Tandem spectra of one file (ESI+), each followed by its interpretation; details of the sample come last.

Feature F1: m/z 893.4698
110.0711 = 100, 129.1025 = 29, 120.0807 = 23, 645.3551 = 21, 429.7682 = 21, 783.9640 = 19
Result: Not annotated. The spectrum may be mixed. Retention 1045 s. CE 50.

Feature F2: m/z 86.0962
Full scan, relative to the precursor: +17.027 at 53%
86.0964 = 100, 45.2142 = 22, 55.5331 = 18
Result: Tentative composition C5H12N+. This scan alone may not settle the call. Retention 1045 s. CE 50.

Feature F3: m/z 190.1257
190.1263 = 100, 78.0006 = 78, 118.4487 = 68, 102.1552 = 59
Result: Composition C9H20NOS+; not identified further. This scan alone may not settle the call. Retention 1045 s. CE 50.

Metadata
MS platform: Thermo Orbitrap Exploris 240
This injection: run type: pooled QC; chromatography: HILIC; Atlantis Premier BEH Z-HILIC (100 x 2.1mm, 1.7um); material: Red blood cells
Project: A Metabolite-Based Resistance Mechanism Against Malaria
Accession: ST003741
